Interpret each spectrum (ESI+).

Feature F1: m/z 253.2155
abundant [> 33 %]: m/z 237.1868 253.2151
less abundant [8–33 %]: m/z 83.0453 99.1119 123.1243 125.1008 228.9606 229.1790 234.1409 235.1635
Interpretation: Best ion formula, uncertain: C16H29O2+. Some main peaks are unassigned, so the spectrum may be mixed. RT 5.6 min.

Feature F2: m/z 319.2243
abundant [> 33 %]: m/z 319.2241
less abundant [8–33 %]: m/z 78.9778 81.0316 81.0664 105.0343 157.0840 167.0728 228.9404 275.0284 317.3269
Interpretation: Best ion formula, uncertain: C18H32NaO3+. This ion alone may not settle the call. RT 6.3 min.

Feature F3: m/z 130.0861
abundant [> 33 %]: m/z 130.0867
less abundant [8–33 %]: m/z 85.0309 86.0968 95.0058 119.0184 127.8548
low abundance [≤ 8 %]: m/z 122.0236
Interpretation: Best ion formula, uncertain: C6H12NO2+. RT 6.8 min.

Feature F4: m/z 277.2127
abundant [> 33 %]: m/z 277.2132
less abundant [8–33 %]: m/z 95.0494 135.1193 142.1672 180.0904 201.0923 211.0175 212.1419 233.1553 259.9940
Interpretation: Formula: undetermined. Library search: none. RT 8.1 min.

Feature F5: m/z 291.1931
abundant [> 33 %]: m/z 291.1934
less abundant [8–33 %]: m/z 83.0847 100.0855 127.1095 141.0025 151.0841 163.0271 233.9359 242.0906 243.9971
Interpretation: Best ion formula, uncertain: C18H27O3+. This spectrum alone may not be enough to confirm it. RT 7.0 min.

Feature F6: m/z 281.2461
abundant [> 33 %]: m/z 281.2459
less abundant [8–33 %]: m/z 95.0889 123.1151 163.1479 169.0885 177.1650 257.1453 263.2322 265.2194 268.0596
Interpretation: Best ion formula, uncertain: C18H33O2+. RT 6.4 min.

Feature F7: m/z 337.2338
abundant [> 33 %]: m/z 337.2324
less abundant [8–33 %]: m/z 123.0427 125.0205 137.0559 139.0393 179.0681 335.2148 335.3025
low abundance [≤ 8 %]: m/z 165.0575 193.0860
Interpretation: Formula: undetermined. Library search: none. RT 8.3 min.

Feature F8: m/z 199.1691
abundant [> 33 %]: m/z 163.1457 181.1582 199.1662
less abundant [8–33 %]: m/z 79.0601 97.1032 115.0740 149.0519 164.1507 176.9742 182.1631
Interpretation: Likely gamma-Dodecalactone, CCCCCCCCC1CCC(=O)O1 or a close isomer (C12H22O2, [M+H]+). RT 6.1 min.

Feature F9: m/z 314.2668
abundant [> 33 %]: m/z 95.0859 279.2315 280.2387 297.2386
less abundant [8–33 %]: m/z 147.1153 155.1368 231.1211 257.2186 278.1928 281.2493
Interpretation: Best ion formula, uncertain: C18H36NO3+. Some main peaks are unassigned, so the spectrum may be mixed. RT 7.3 min.

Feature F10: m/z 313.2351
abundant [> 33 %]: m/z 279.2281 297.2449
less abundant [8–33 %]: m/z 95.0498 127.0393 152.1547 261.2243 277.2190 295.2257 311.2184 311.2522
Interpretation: Best ion formula, uncertain: C18H33O4+. This spectrum alone may not be enough to confirm it. Some main peaks are unassigned, so the spectrum may be mixed. RT 7.6 min.

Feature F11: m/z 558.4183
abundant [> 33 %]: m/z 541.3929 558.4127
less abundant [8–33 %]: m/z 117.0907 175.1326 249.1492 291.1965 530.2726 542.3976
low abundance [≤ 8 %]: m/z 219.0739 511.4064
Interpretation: Precursor loses NH3 to 541.3929. Formula: undetermined. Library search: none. RT 5.4 min.

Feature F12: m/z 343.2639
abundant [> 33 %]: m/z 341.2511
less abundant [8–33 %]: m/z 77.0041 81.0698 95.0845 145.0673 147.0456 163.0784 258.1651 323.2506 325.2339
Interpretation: By mass alone: 81.0698 C6H9+. Formula: undetermined. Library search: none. RT 7.6 min.

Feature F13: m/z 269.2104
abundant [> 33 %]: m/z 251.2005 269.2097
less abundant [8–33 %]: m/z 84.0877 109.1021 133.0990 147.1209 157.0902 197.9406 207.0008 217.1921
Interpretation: Best ion formula, uncertain: C16H29O3+. Some main peaks are unassigned, so the spectrum may be mixed. RT 6.1 min.

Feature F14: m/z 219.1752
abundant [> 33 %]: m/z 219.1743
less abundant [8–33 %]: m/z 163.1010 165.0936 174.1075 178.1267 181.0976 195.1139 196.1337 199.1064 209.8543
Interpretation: Formula: undetermined. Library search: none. RT 7.6 min.

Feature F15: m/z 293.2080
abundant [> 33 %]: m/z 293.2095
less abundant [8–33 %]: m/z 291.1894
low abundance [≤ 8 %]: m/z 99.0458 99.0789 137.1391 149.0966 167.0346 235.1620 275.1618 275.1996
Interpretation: Best ion formula, uncertain: C16H30NaO3+. This ion alone may not settle the call. RT 5.8 min.

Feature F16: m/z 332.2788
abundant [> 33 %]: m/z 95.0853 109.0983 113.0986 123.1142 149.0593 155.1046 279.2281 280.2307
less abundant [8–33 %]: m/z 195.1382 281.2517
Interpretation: Best ion formula, uncertain: C18H38NO4+. Some main peaks are unassigned, so the spectrum may be mixed. RT 7.4 min.

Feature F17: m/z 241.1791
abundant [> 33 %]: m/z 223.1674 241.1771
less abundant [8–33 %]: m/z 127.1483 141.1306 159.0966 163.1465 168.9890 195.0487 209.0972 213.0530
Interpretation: Best ion formula, uncertain: C14H25O3+. RT 5.6 min.

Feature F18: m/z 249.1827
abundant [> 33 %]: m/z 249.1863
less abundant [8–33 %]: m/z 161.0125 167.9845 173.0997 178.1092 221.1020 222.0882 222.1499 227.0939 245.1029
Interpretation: Formula: undetermined. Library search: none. RT 7.2 min.

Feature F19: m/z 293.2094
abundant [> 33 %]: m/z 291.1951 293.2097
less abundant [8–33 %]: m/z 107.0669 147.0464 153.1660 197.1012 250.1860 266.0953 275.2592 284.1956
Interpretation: The ion is C18H29O3+. This scan alone may not settle the call. RT 6.9 min.

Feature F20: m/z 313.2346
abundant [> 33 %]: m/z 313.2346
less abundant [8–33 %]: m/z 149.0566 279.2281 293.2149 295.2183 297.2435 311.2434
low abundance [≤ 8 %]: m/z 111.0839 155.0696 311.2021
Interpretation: Formula: undetermined. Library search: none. RT 6.8 min.

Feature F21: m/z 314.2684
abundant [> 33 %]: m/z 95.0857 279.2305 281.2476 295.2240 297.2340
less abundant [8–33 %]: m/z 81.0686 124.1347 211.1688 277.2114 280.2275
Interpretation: The ion is C18H36NO3+. Some main peaks are unassigned, so the spectrum may be mixed. RT 6.7 min.

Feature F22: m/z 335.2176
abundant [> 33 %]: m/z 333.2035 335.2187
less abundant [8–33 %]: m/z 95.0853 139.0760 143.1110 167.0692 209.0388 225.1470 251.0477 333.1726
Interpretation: Best ion formula, uncertain: C18H32NaO4+. This ion alone may not settle the call. RT 5.4 min.

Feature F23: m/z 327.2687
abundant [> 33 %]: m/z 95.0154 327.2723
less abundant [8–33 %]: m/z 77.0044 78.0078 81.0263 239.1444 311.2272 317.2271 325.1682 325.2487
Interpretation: Formula: undetermined. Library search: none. RT 7.5 min.

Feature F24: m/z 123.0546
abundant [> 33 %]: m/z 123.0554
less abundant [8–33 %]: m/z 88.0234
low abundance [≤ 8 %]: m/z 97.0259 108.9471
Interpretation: Best ion formula, uncertain: C6H7N2O+. This scan alone may not settle the call. RT 7.8 min.

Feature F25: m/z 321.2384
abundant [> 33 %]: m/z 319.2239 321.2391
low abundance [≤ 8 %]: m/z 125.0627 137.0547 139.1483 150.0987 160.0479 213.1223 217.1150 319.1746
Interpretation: Best ion formula, uncertain: C18H34NaO3+. This ion alone may not settle the call. RT 6.4 min.

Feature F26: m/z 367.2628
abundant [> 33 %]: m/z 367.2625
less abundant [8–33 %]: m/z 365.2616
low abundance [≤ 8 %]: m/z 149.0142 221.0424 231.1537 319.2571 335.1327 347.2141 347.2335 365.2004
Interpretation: Precursor loses CH4S to 319.2571. Formula: undetermined. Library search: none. RT 8.3 min.

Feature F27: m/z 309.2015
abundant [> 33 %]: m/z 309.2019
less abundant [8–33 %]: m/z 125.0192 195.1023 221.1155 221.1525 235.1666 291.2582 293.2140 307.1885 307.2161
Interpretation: Formula: undetermined. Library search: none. RT 6.7 min.

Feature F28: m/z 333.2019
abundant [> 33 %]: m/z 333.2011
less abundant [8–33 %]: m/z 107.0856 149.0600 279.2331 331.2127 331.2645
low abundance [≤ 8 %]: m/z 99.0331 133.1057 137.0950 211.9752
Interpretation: Best ion formula, uncertain: C18H30NaO4+. This ion alone may not settle the call. RT 6.0 min.

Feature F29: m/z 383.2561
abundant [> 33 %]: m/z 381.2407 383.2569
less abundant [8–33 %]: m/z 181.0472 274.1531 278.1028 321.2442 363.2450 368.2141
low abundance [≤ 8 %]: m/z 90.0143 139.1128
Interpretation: Best ion formula, uncertain: C23H36NaO3+. This ion alone may not settle the call. RT 6.2 min.

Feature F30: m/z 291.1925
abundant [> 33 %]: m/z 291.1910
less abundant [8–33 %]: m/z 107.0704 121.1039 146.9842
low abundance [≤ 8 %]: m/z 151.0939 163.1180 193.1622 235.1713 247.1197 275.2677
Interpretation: Best ion formula, uncertain: C16H28NaO3+. This ion alone may not settle the call. RT 6.2 min.

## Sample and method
Mass spectrometer: maXis
Study design: Untargeted metabolomics of mouse tissues (feces, cecum, small and fetal intestine, placenta, brain) in a murine model of autism. Dams were given Streptococcus or saline, and PIC or saline control treatments, and offspring and maternal samples were profiled.
Run type: blank
Study: CalTech murine model autism study
